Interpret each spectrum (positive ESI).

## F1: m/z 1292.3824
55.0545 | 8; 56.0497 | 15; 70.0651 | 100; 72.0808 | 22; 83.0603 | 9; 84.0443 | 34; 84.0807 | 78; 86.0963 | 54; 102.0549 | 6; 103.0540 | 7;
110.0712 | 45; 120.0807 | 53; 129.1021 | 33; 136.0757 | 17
By mass alone: 120.0807 C8H10N+, 110.0712 C5H8N3+, 86.0963 C5H12N+, 84.0807 C5H10N+, 70.0651 C4H8N+. Often a marker: 120.0807 (phenylalanine immonium), 110.0712 (histidine immonium), 86.0963 (leucine or isoleucine immonium); isomers are possible. Eluted at 4.9 min.

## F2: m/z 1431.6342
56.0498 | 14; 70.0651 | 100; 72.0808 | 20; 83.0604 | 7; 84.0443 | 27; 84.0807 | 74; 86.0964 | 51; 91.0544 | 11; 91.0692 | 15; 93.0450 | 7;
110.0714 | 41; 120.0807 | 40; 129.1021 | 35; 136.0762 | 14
By mass alone: 120.0807 C8H10N+, 110.0714 C5H8N3+, 86.0964 C5H12N+, 84.0807 C5H10N+, 70.0651 C4H8N+. Often a marker: 120.0807 (phenylalanine immonium), 110.0714 (histidine immonium), 86.0964 (leucine or isoleucine immonium); isomers are possible. Eluted at 4.9 min.

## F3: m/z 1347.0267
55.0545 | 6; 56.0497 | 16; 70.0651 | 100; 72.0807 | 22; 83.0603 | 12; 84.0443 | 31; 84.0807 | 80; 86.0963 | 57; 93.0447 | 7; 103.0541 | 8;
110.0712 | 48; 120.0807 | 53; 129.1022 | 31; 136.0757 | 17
By mass alone: 120.0807 C8H10N+, 110.0712 C5H8N3+, 86.0963 C5H12N+, 84.0807 C5H10N+, 70.0651 C4H8N+. Often a marker: 120.0807 (phenylalanine immonium), 110.0712 (histidine immonium), 86.0963 (leucine or isoleucine immonium); isomers are possible. Eluted at 5.0 min.

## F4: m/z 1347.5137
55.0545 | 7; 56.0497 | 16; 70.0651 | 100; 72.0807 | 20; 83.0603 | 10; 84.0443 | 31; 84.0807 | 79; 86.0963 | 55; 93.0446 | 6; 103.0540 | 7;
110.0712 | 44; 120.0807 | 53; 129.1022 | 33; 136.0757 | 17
By mass alone: 120.0807 C8H10N+, 110.0712 C5H8N3+, 86.0963 C5H12N+, 84.0807 C5H10N+, 70.0651 C4H8N+. Often a marker: 120.0807 (phenylalanine immonium), 110.0712 (histidine immonium), 86.0963 (leucine or isoleucine immonium); isomers are possible. Eluted at 5.0 min.

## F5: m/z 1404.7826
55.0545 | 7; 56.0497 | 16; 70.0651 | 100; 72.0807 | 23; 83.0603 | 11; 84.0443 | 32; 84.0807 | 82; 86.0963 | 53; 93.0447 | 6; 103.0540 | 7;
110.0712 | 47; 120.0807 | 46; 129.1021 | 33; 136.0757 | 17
By mass alone: 120.0807 C8H10N+, 110.0712 C5H8N3+, 86.0963 C5H12N+, 84.0807 C5H10N+, 70.0651 C4H8N+. Often a marker: 120.0807 (phenylalanine immonium), 110.0712 (histidine immonium), 86.0963 (leucine or isoleucine immonium); isomers are possible. Eluted at 5.0 min.

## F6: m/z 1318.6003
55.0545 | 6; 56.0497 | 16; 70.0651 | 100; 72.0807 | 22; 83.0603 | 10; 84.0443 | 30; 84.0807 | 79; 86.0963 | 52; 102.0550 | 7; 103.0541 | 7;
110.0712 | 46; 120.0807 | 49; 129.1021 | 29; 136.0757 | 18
By mass alone: 120.0807 C8H10N+, 110.0712 C5H8N3+, 86.0963 C5H12N+, 84.0807 C5H10N+, 70.0651 C4H8N+. Often a marker: 120.0807 (phenylalanine immonium), 110.0712 (histidine immonium), 86.0963 (leucine or isoleucine immonium); isomers are possible. Eluted at 5.0 min.

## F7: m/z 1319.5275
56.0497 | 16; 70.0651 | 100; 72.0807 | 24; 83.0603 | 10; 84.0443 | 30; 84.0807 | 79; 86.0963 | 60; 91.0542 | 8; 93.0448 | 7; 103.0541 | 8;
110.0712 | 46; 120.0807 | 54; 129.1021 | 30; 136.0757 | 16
Best ion formula, uncertain: C70H80N4NaO20+. Another ion of the same compound would help confirm this. (p = 0.77). Eluted at 5.0 min.

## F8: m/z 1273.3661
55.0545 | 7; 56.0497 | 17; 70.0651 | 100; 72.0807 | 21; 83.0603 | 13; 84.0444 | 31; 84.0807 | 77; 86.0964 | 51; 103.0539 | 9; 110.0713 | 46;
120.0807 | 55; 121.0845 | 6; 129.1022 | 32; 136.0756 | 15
By mass alone: 120.0807 C8H10N+, 110.0713 C5H8N3+, 86.0964 C5H12N+, 84.0807 C5H10N+, 70.0651 C4H8N+. Often a marker: 120.0807 (phenylalanine immonium), 110.0713 (histidine immonium), 86.0964 (leucine or isoleucine immonium); isomers are possible. Eluted at 5.0 min.

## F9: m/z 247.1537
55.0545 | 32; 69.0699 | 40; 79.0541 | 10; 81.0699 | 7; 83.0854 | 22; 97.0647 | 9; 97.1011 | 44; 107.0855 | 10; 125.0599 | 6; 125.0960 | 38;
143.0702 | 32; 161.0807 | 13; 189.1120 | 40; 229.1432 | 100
Neutral losses: H2O to 229.1432. Tentatively 9-(3-hydroxypropoxy)-9-oxononanoic acid, O=C(O)CCCCCCCC(=O)OCCCO (C12H22O5, [M+H]+). (p = 0.56). Eluted at 5.0 min.
Candidates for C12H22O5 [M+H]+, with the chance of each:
  9-(3-hydroxypropoxy)-9-oxononanoic acid, O=C(O)CCCCCCCC(=O)OCCCO (56%)
  7-(5-hydroxypentoxy)-7-oxoheptanoic acid, O=C(O)CCCCCC(=O)OCCCCCO (8%)
  9-(2-hydroxypropoxy)-9-oxononanoic acid, CC(O)COC(=O)CCCCCCCC(=O)O (4%)
  not listed (32%)

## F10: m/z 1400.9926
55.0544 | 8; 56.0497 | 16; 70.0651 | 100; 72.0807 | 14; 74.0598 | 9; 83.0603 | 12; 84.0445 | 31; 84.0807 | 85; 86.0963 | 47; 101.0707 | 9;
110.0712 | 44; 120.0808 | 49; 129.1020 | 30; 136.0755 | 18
By mass alone: 120.0808 C8H10N+, 110.0712 C5H8N3+, 86.0963 C5H12N+, 84.0807 C5H10N+, 70.0651 C4H8N+. Often a marker: 120.0808 (phenylalanine immonium), 110.0712 (histidine immonium), 86.0963 (leucine or isoleucine immonium); isomers are possible. Eluted at 5.0 min.

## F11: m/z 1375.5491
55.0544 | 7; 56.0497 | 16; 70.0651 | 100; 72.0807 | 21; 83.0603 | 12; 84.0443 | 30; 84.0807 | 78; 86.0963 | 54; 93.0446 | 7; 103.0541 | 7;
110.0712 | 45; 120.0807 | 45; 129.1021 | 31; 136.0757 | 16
By mass alone: 120.0807 C8H10N+, 110.0712 C5H8N3+, 86.0963 C5H12N+, 84.0807 C5H10N+, 70.0651 C4H8N+. Often a marker: 120.0807 (phenylalanine immonium), 110.0712 (histidine immonium), 86.0963 (leucine or isoleucine immonium); isomers are possible. Eluted at 5.0 min.

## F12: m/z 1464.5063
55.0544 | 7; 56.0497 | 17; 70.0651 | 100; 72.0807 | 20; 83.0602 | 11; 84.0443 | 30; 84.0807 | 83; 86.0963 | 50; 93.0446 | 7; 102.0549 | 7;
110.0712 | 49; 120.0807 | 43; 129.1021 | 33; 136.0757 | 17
By mass alone: 120.0807 C8H10N+, 110.0712 C5H8N3+, 86.0963 C5H12N+, 84.0807 C5H10N+, 70.0651 C4H8N+. Often a marker: 120.0807 (phenylalanine immonium), 110.0712 (histidine immonium), 86.0963 (leucine or isoleucine immonium); isomers are possible. Eluted at 5.0 min.

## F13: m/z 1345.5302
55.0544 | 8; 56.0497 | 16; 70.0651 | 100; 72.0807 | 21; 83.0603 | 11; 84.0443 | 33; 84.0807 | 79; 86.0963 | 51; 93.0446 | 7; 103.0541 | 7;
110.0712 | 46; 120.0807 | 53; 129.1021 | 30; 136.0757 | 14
By mass alone: 120.0807 C8H10N+, 110.0712 C5H8N3+, 86.0963 C5H12N+, 84.0807 C5H10N+, 70.0651 C4H8N+. Often a marker: 120.0807 (phenylalanine immonium), 110.0712 (histidine immonium), 86.0963 (leucine or isoleucine immonium); isomers are possible. Eluted at 5.0 min.

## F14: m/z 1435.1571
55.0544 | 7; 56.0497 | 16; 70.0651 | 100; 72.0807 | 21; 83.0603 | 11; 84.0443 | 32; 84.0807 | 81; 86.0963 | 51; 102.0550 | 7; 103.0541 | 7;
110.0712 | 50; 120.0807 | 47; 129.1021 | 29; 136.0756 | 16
By mass alone: 120.0807 C8H10N+, 110.0712 C5H8N3+, 86.0963 C5H12N+, 84.0807 C5H10N+, 70.0651 C4H8N+. Often a marker: 120.0807 (phenylalanine immonium), 110.0712 (histidine immonium), 86.0963 (leucine or isoleucine immonium); isomers are possible. Eluted at 5.0 min.

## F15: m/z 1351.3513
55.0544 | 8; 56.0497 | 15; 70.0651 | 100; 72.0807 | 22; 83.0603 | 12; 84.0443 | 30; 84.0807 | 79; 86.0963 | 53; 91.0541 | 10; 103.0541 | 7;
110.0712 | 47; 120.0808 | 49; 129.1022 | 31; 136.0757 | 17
By mass alone: 120.0808 C8H10N+, 110.0712 C5H8N3+, 86.0963 C5H12N+, 84.0807 C5H10N+, 70.0651 C4H8N+. Often a marker: 120.0808 (phenylalanine immonium), 110.0712 (histidine immonium), 86.0963 (leucine or isoleucine immonium); isomers are possible. Eluted at 5.0 min.

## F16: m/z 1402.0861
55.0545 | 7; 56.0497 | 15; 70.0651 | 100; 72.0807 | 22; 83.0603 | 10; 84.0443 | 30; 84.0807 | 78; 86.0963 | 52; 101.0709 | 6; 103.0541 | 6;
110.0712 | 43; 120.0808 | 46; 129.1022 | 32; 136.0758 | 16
By mass alone: 120.0808 C8H10N+, 110.0712 C5H8N3+, 86.0963 C5H12N+, 84.0807 C5H10N+, 70.0651 C4H8N+. Often a marker: 120.0808 (phenylalanine immonium), 110.0712 (histidine immonium), 86.0963 (leucine or isoleucine immonium); isomers are possible. Eluted at 5.0 min.

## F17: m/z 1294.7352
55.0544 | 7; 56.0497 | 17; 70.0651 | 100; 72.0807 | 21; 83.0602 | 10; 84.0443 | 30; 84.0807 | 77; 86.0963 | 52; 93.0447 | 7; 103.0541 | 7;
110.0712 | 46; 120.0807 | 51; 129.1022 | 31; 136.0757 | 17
By mass alone: 120.0807 C8H10N+, 110.0712 C5H8N3+, 86.0963 C5H12N+, 84.0807 C5H10N+, 70.0651 C4H8N+. Often a marker: 120.0807 (phenylalanine immonium), 110.0712 (histidine immonium), 86.0963 (leucine or isoleucine immonium); isomers are possible. Eluted at 5.0 min.

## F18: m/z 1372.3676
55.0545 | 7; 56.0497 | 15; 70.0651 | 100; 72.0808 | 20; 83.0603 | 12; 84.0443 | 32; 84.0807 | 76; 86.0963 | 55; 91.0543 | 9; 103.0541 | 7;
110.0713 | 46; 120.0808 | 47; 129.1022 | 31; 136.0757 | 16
By mass alone: 120.0808 C8H10N+, 110.0713 C5H8N3+, 86.0963 C5H12N+, 84.0807 C5H10N+, 70.0651 C4H8N+. Often a marker: 120.0808 (phenylalanine immonium), 110.0713 (histidine immonium), 86.0963 (leucine or isoleucine immonium); isomers are possible. Eluted at 5.0 min.

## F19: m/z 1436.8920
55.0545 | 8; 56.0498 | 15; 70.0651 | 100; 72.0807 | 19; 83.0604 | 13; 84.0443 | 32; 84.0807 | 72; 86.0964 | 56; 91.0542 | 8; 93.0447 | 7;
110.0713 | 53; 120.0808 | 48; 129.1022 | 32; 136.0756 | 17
By mass alone: 120.0808 C8H10N+, 110.0713 C5H8N3+, 86.0964 C5H12N+, 84.0807 C5H10N+, 70.0651 C4H8N+. Often a marker: 120.0808 (phenylalanine immonium), 110.0713 (histidine immonium), 86.0964 (leucine or isoleucine immonium); isomers are possible. Eluted at 5.0 min.

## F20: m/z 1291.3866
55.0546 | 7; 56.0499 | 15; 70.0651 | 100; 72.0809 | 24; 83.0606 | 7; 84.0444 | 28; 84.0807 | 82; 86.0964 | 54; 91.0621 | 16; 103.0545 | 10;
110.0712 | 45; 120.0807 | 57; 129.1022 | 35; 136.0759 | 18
By mass alone: 120.0807 C8H10N+, 110.0712 C5H8N3+, 86.0964 C5H12N+, 84.0807 C5H10N+, 70.0651 C4H8N+. Often a marker: 120.0807 (phenylalanine immonium), 110.0712 (histidine immonium), 86.0964 (leucine or isoleucine immonium); isomers are possible. Eluted at 5.0 min.

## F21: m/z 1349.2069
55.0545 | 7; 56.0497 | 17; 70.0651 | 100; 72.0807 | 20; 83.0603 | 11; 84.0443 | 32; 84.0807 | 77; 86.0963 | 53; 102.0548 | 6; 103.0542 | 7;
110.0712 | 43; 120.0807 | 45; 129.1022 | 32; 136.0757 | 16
By mass alone: 120.0807 C8H10N+, 110.0712 C5H8N3+, 86.0963 C5H12N+, 84.0807 C5H10N+, 70.0651 C4H8N+. Often a marker: 120.0807 (phenylalanine immonium), 110.0712 (histidine immonium), 86.0963 (leucine or isoleucine immonium); isomers are possible. Eluted at 5.0 min.

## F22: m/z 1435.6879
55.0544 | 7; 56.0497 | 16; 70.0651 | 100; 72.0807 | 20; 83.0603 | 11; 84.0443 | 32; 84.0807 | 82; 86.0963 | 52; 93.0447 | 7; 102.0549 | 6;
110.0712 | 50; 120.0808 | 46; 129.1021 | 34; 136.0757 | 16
By mass alone: 120.0808 C8H10N+, 110.0712 C5H8N3+, 86.0963 C5H12N+, 84.0807 C5H10N+, 70.0651 C4H8N+. Often a marker: 120.0808 (phenylalanine immonium), 110.0712 (histidine immonium), 86.0963 (leucine or isoleucine immonium); isomers are possible. Eluted at 5.0 min.

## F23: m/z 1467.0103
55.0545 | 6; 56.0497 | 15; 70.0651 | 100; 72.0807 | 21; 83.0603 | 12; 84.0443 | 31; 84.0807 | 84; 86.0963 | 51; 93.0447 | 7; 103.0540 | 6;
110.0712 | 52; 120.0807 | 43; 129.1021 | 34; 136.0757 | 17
By mass alone: 120.0807 C8H10N+, 110.0712 C5H8N3+, 86.0963 C5H12N+, 84.0807 C5H10N+, 70.0651 C4H8N+. Often a marker: 120.0807 (phenylalanine immonium), 110.0712 (histidine immonium), 86.0963 (leucine or isoleucine immonium); isomers are possible. Eluted at 5.0 min.

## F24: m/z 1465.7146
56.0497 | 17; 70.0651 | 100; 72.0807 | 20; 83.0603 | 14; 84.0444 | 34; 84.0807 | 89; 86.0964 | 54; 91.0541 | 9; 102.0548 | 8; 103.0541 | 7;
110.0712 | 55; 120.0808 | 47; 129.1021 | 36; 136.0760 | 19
By mass alone: 120.0808 C8H10N+, 110.0712 C5H8N3+, 86.0964 C5H12N+, 84.0807 C5H10N+, 70.0651 C4H8N+. Often a marker: 120.0808 (phenylalanine immonium), 110.0712 (histidine immonium), 86.0964 (leucine or isoleucine immonium); isomers are possible. Eluted at 5.0 min.

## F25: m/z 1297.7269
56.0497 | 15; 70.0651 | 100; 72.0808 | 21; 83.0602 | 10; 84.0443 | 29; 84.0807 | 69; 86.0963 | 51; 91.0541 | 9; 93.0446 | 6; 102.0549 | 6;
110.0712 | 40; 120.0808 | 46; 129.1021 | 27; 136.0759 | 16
By mass alone: 120.0808 C8H10N+, 110.0712 C5H8N3+, 86.0963 C5H12N+, 84.0807 C5H10N+, 70.0651 C4H8N+. Often a marker: 120.0808 (phenylalanine immonium), 110.0712 (histidine immonium), 86.0963 (leucine or isoleucine immonium); isomers are possible. Eluted at 5.0 min.

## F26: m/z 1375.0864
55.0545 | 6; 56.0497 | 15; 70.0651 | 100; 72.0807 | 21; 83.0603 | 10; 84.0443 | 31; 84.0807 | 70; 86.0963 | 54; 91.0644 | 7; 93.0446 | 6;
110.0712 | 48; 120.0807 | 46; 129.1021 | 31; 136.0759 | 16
By mass alone: 120.0807 C8H10N+, 110.0712 C5H8N3+, 86.0963 C5H12N+, 84.0807 C5H10N+, 70.0651 C4H8N+. Often a marker: 120.0807 (phenylalanine immonium), 110.0712 (histidine immonium), 86.0963 (leucine or isoleucine immonium); isomers are possible. Eluted at 5.0 min.

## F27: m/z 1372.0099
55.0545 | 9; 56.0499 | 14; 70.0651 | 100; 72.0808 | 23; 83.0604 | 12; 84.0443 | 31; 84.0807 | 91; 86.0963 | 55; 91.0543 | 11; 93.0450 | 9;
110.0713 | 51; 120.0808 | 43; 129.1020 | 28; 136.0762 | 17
By mass alone: 120.0808 C8H10N+, 110.0713 C5H8N3+, 86.0963 C5H12N+, 84.0807 C5H10N+, 70.0651 C4H8N+. Often a marker: 120.0808 (phenylalanine immonium), 110.0713 (histidine immonium), 86.0963 (leucine or isoleucine immonium); isomers are possible. Eluted at 5.0 min.

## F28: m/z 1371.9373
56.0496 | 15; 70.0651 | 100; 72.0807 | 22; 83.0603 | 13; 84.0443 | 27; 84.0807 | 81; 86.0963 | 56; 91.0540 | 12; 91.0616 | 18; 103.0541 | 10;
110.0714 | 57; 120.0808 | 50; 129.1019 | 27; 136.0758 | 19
By mass alone: 120.0808 C8H10N+, 110.0714 C5H8N3+, 86.0963 C5H12N+, 84.0807 C5H10N+, 70.0651 C4H8N+. Often a marker: 120.0808 (phenylalanine immonium), 110.0714 (histidine immonium), 86.0963 (leucine or isoleucine immonium); isomers are possible. Eluted at 5.0 min.

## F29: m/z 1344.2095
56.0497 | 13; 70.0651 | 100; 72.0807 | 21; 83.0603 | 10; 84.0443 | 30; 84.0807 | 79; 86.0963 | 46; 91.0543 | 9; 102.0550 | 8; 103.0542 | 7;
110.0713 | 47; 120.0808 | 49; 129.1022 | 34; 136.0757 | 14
By mass alone: 120.0808 C8H10N+, 110.0713 C5H8N3+, 86.0963 C5H12N+, 84.0807 C5H10N+, 70.0651 C4H8N+. Often a marker: 120.0808 (phenylalanine immonium), 110.0713 (histidine immonium), 86.0963 (leucine or isoleucine immonium); isomers are possible. Eluted at 5.0 min.

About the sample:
Sample origin: Mus musculus
MS platform: Q Exactive
Extract: 70% methanol
Genotype: wild type
Material: blood serum
Study: BAAT knockout mouse metabolome
Keywords: Mouse, bile acid, BAAT
